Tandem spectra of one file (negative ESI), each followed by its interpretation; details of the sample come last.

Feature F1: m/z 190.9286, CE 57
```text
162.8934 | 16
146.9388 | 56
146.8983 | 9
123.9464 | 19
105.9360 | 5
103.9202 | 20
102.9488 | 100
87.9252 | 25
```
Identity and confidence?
Reads as inorganic or metal-containing ion. It comes off at 9.2 min.

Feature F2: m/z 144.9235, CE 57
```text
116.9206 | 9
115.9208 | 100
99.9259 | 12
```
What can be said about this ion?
Reads as inorganic or metal-containing ion. It comes off at 9.1 min.

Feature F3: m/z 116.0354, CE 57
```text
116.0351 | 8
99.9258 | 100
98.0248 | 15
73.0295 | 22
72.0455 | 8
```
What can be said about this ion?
Composition C4H6NO3-; not identified further. Much of the strong signal is not assigned to this ion. The spectrum may be mixed. It comes off at 9.0 min.

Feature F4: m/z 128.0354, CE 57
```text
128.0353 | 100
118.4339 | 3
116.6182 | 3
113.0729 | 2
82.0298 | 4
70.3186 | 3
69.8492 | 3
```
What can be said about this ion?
Composition C5H6NO3-; not identified further. This scan alone may not settle the call. It comes off at 9.1 min.

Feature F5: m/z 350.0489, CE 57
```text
350.0499 | 31 "C11H16N3O6S2- (precursor)"
306.0592 | 7 "C10H16N3O4S2-"
284.0882 | 6 "C11H14N3O6-"
272.0710 | 67 "C10H14N3O4S-"
240.0993 | 88 "C10H14N3O4-"
197.0564 | 10 "C8H9N2O4-"
196.1089 | 6 "C9H14N3O2-"
179.0457 | 12 "C8H7N2O3-"
155.0461 | 9 "C6H7N2O3-"
153.0670 | 8 "C7H9N2O2-"
143.0281 | 15 "C5H7N2OS-"
128.0354 | 100 "C5H6NO3-"
113.0721 | 23 "C5H9N2O-"
111.0564 | 53 "C5H7N2O-"
99.0565 | 6 "C4H7N2O-"
74.0070 | 13 "C2H4NS-"
64.9525 | 34 "HS2-"
57.9754 | 6 "CNS-"
```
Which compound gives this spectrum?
[M-H]- of C11H17N3O6S2; a weak lead is NC(CCC(=O)NC1CSSCC(C(=O)O)NC1=O)C(=O)O or something close to it. Likely class: Carboxylic acids and derivatives. It comes off at 9.1 min.
Chance of each structure for C11H17N3O6S2 [M-H]-: NC(CCC(=O)NC1CSSCC(C(=O)O)NC1=O)C(=O)O, p=64%; NC(CCC(=O)NC1(C(=O)NCC(=O)O)CSSC1)C(=O)O, p=4%; not listed, p=32%

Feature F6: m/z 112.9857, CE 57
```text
68.9958 | 100 "CF3-"
```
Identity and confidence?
[M-H]- of C2HF3O2, probably Trifluoroacetic acid, O=C(O)C(F)(F)F. This scan alone may not settle the call. It comes off at 9.1 min.
Chance of each structure for C2HF3O2 [M-H]-: Trifluoroacetic acid, O=C(O)C(F)(F)F, p=76%; not listed, p=24%

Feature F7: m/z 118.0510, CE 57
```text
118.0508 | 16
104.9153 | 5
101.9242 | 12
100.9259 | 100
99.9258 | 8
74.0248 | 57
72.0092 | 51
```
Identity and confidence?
Composition C4H8NO3-; not identified further. It comes off at 9.1 min.

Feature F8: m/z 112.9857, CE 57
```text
112.9858 | 4 "C2F3O2- (precursor)"
68.9958 | 100 "CF3-"
```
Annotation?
[M-H]- of C2HF3O2, probably Trifluoroacetic acid, O=C(O)C(F)(F)F. This scan alone may not settle the call. It comes off at 9.1 min.
Chance of each structure for C2HF3O2 [M-H]-: Trifluoroacetic acid, O=C(O)C(F)(F)F, p=76%; not listed, p=24%

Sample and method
Source given for the study: Eggerthella lenta
MS platform: Thermo Q Exactive HF hybrid Orbitrap
This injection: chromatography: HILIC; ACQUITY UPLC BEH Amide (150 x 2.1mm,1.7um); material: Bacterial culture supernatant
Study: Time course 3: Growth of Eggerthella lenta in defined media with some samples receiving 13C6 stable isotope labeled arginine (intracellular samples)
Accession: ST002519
